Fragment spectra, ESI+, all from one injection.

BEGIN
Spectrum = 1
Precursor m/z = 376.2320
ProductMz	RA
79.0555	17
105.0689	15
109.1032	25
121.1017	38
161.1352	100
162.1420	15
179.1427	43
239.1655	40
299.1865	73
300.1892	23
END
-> Composition C18H34NO7+; not identified further. This scan alone may not settle the call. RT 4.7 min.

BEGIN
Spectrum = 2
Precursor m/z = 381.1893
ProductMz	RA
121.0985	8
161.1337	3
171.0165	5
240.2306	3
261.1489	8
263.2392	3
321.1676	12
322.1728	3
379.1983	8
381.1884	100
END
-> Ion formula probably C18H30NaO7+. RT 4.7 min.

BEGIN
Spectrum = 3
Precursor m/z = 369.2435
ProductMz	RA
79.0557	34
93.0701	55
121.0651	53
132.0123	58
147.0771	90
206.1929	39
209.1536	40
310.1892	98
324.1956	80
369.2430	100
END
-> Ion formula probably C24H33O3+. This scan alone may not settle the call. Much of the strong signal is not assigned to this ion. RT 4.7 min.

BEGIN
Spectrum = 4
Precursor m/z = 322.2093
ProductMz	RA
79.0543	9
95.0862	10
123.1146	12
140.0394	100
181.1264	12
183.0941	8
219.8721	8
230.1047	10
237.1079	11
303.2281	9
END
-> Small ions: 95.0862 C7H11+, 79.0543 C6H7+. RT 4.8 min.

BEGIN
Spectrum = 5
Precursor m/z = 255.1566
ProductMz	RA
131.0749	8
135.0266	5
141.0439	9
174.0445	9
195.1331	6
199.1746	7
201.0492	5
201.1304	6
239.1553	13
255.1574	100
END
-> Ion formula probably C12H24NaO4+. This scan alone may not settle the call. RT 4.8 min.

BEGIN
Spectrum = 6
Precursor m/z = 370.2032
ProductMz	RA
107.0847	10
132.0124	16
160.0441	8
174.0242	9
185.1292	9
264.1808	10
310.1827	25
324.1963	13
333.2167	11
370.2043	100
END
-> Ion formula probably C19H32NO4S+. This scan alone may not settle the call. RT 4.8 min.

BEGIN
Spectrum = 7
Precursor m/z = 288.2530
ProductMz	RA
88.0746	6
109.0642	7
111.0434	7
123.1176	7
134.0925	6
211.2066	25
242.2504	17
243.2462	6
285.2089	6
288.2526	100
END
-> Unassigned. RT 4.8 min.

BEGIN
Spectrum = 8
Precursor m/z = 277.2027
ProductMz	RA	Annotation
106.0833	7
123.1037	8
135.1186	7
163.0798	8
171.1385	100	C10H19O2+
172.1392	12
201.1214	12
224.1320	8
235.1697	8
275.2776	17
END
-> Ion formula probably C14H29O5+. This scan alone may not settle the call. RT 4.8 min.

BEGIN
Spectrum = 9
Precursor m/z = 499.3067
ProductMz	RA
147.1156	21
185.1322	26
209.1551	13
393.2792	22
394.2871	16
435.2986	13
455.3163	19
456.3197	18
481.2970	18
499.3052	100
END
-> Composition C30H43O6+; not identified further. RT 4.9 min.

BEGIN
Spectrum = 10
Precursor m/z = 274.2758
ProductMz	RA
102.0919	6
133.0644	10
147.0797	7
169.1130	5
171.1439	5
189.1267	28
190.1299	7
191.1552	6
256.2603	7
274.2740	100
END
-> Ion formula probably C16H36NO2+. This scan alone may not settle the call. RT 4.9 min.

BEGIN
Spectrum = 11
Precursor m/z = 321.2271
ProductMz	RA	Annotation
137.0582	3
151.0794	3
170.9340	3
171.1389	100	C10H19O2+ from *CCOC(=O)CCCCCCC
172.1416	11
185.0112	3
201.1245	3
263.1762	4
288.1399	3
292.1374	3
END
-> Likely 2-[2-[2-(2-hydroxyethoxy)ethoxy]ethoxy]ethyl octanoate, CCCCCCCC(=O)OCCOCCOCCOCCO (C16H32O6, [M+H]+). Likely class: Fatty Acyls. This scan alone may not settle the call. RT 4.9 min.
Structure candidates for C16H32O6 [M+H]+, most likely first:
2-[2-[2-(2-hydroxyethoxy)ethoxy]ethoxy]ethyl octanoate, CCCCCCCC(=O)OCCOCCOCCOCCO 0.74
none of these 0.26

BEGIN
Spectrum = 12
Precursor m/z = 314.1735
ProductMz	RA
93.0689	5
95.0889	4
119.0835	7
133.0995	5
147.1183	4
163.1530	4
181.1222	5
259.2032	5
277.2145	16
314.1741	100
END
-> Ion formula probably C17H25NNaO3+. Another ion of the same compound would help confirm this. RT 4.9 min.

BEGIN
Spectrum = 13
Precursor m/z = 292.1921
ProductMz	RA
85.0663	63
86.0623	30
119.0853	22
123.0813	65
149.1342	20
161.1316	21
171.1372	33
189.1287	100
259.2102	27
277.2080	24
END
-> Ion formula probably C17H26NO3+. RT 4.9 min.

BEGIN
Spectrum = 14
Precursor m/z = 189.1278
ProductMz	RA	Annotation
105.0702	22	C8H9+ (loss of C5H8O)
117.0709	12	C9H9+ (loss of C4H8O)
119.0866	15	C9H11+ (loss of C4H6O)
131.0484	8
133.0660	26	C9H9O+ (loss of C4H8)
133.1032	11
147.0804	21	C10H11O+ (loss of C3H6)
147.1169	9	C11H15+ (loss of C2H2O)
161.1317	29
189.1281	100	C13H17O+ (precursor)
END
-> Composition C13H17O+; not identified further. RT 4.9 min.

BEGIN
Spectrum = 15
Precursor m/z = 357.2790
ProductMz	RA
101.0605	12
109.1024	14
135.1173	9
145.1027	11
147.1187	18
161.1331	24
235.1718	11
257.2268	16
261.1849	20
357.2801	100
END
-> Composition C24H37O2+; not identified further. RT 5.0 min.

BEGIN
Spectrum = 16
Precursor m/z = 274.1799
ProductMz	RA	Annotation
119.0864	5	C9H11+
129.0681	2
133.0665	10
147.0823	9
147.1188	3
161.1322	6	C12H17+
189.1278	100	C13H17O+ (loss of C4H7NO)
190.1319	15
272.2576	3
274.1823	5	C17H24NO2+ (precursor)
END
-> Composition C17H24NO2+; not identified further. This scan alone may not settle the call. RT 5.0 min.

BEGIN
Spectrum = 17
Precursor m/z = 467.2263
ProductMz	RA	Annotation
89.0605	2
93.0713	2
133.0892	3
147.1164	6
171.1384	100	C10H19O2+
172.1418	4
327.2094	2
409.1791	2
453.3047	16
467.2271	10	C22H36NaO9+ (precursor)
END
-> Ion formula probably C22H36NaO9+. This scan alone may not settle the call. RT 5.0 min.

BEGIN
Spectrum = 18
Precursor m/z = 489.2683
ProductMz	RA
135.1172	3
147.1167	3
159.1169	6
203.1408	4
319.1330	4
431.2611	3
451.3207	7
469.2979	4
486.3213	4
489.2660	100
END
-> Ion formula probably C22H42NaO10+. This scan alone may not settle the call. RT 5.0 min.

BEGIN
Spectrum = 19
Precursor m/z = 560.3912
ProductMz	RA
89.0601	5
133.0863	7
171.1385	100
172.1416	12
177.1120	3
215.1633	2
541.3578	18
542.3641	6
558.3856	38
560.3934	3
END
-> Small ions: 133.0863 C6H13O3+, 89.0601 C4H9O2+. RT 5.0 min.

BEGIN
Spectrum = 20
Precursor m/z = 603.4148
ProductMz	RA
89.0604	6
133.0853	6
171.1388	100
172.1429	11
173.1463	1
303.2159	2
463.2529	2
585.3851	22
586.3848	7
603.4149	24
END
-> Small ions: 171.1388 C10H19O2+, 89.0604 C4H9O2+. RT 5.0 min.

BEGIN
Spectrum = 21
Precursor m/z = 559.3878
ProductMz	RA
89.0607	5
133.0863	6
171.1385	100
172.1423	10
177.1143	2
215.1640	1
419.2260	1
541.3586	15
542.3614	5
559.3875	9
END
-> Small ions: 133.0863 C6H13O3+. Ranked ion formulas (unconfirmed): C36H51N2O3+ 0.21; C31H51N4O5+ 0.20. RT 5.0 min.

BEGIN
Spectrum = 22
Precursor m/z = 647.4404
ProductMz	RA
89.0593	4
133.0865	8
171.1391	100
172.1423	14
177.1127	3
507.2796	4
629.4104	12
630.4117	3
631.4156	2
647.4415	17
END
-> Small ions: 171.1391 C10H19O2+, 133.0865 C6H13O3+. Ranked ion formulas (unconfirmed): C35H59N4O7+ 0.15. RT 5.0 min.

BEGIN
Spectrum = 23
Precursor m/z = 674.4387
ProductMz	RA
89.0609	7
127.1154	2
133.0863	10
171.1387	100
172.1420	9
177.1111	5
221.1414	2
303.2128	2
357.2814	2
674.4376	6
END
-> Small ions: 171.1387 C10H19O2+, 133.0863 C6H13O3+. Ranked ion formulas (unconfirmed): C37H60N3O8+ 0.14. RT 5.0 min.

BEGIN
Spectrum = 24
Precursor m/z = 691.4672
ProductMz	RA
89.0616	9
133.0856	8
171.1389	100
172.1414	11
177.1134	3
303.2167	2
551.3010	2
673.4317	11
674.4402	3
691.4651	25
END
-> [M+NH4]+ of C32H64O14; best candidate, uncertain: CCCCCCCC(=O)OCCOCCOCCOCCOCCOCCOCCOCCOCCOCCOCCOCCO. The selected precursor is its M+1 isotope peak. RT 5.1 min.

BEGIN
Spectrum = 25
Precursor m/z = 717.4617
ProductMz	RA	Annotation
89.0599	10	C4H9O2+ from *CCOCCO
133.0857	8	C6H13O3+ from *CCOCCOCCO
171.1390	100	C10H19O2+ from *CCOC(=O)CCCCCCC
172.1413	13
177.1112	4
215.1644	3
221.1401	4	C10H21O5+ from *CCOCCOCCOCCOCCO
303.2200	5
415.2794	3
717.4580	16	C34H69O15+ (precursor)
END
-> Likely CCCCCCCC(=O)OCCOCCOCCOCCOCCOCCOCCOCCOCCOCCOCCOCCOCCO (C34H68O15, [M+H]+). Likely class: Fatty Acyls. RT 5.1 min.
Structure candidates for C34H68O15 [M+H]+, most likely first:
CCCCCCCC(=O)OCCOCCOCCOCCOCCOCCOCCOCCOCCOCCOCCOCCOCCO 0.73
none of these 0.27

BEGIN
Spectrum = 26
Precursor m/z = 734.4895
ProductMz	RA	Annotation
89.0593	7	C4H9O2+ from *CCOCCO
133.0863	7	C6H13O3+ from *CCOCCOCCO
134.0894	2
171.1383	89	C10H19O2+ from *CCOC(=O)CCCCCCC
172.1416	10
177.1113	5
221.1369	2
717.4670	7	C34H69O15+ (loss of NH3)
718.4646	5
734.4897	100	C34H72NO15+ (precursor)
END
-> Likely CCCCCCCC(=O)OCCOCCOCCOCCOCCOCCOCCOCCOCCOCCOCCOCCOCCO (C34H68O15, [M+NH4]+). Likely class: Fatty Acyls. RT 5.1 min.
Structure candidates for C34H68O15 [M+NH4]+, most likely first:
CCCCCCCC(=O)OCCOCCOCCOCCOCCOCCOCCOCCOCCOCCOCCOCCOCCO 0.73
CCCCC(CC)C(=O)OCCOCCOCCOCCOCCOCCOCCOCCOCCOCCOCCOCCOCCO 0.04
none of these 0.23

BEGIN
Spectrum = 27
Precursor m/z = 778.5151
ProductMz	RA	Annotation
89.0594	13	C4H9O2+ from *CCOCCO
133.0857	6	C6H13O3+ from *CCOCCOCCO
171.1386	100	C10H19O2+ from *CCOC(=O)CCCCCCC
172.1433	6
177.1170	4
391.2464	2
640.3537	2
761.4949	8	C36H73O16+ (loss of NH3)
762.4907	4
778.5152	65	C36H76NO16+ (precursor)
END
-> Likely CCCCCCCC(=O)OCCOCCOCCOCCOCCOCCOCCOCCOCCOCCOCCOCCOCCOCCO (C36H72O16, [M+NH4]+). Likely class: Fatty Acyls. RT 5.1 min.
Structure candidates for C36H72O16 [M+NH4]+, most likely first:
CCCCCCCC(=O)OCCOCCOCCOCCOCCOCCOCCOCCOCCOCCOCCOCCOCCOCCO 0.70
CCCCC(CC)C(=O)OCCOCCOCCOCCOCCOCCOCCOCCOCCOCCOCCOCCOCCOCCO 0.04
none of these 0.26

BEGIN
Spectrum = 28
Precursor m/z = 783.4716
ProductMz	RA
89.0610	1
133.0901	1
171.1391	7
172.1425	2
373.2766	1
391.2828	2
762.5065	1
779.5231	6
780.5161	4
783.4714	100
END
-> Ion formula probably C36H72NaO16+. This scan alone may not settle the call. RT 5.1 min.

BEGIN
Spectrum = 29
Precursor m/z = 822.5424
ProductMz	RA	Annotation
89.0587	12
133.0869	15	C6H13O3+
163.1207	4
171.1382	100	C10H19O2+
172.1418	7
382.2312	4
473.3369	4
658.4154	4
805.5043	5
822.5437	52	C38H80NO17+ (precursor)
END
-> [M+NH4]+ of C38H76O17; best candidate, uncertain: CCCCCCCC(=O)OCCOCCOCCOCCOCCOCCOCCOCCOCCOCCOCCOCCOCCOCCOCCO. Likely class: Fatty Acyls. RT 5.1 min.
Structure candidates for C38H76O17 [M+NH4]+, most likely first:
CCCCCCCC(=O)OCCOCCOCCOCCOCCOCCOCCOCCOCCOCCOCCOCCOCCOCCOCCO 0.68
CCCCC(CC)C(=O)OCCOCCOCCOCCOCCOCCOCCOCCOCCOCCOCCOCCOCCOCCOCCO 0.04
none of these 0.28

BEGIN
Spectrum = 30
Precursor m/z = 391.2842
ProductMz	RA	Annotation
145.1022	19	C11H13+
147.1172	11	C11H15+
199.1481	14	C15H19+
309.2580	62	C23H33+ (loss of CH6O4)
337.2535	21	C24H33O+ (loss of 3 H2O)
355.2625	70
356.2660	21
373.2762	100	C24H37O3+ (loss of H2O)
374.2756	21
391.2859	28	C24H39O4+ (precursor)
END
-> Composition C24H39O4+; not identified further. Likely class: Steroids and steroid derivatives. This scan alone may not settle the call. RT 5.1 min.
Structure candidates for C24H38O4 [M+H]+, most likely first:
12-Ketolithocholic acid, CC(CCC(=O)O)C1CCC2C3CCC4CC(O)CCC4(C)C3CC(=O)C12C 0.20
3beta-Hydroxy-11-oxo-5beta-cholan-24-oic Acid, CC(CCC(=O)O)C1CCC2C3CCC4CC(O)CCC4(C)C3C(=O)CC12C 0.06
7alpha-hydroxy-3-oxo-5beta-cholan-24-oate, CC(CCC(=O)O)C1CCC2C3C(O)CC4CC(=O)CCC4(C)C3CCC12C 0.03
3a,7k-chenodeoxy-cholic-acid, CC(CCC(=O)O)C1CCC2C3C(=O)CC4CC(O)CCC4(C)C3CCC12C 0.03
none of these 0.68

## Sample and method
Sample origin: Homo sapiens
Instrument: maXis impact HD
Preparation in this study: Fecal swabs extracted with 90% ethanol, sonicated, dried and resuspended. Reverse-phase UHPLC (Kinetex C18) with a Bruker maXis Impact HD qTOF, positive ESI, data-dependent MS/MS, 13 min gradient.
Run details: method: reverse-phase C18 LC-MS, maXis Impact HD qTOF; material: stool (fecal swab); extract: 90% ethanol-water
Dataset: American Gut Phase 1 - Metabolomics
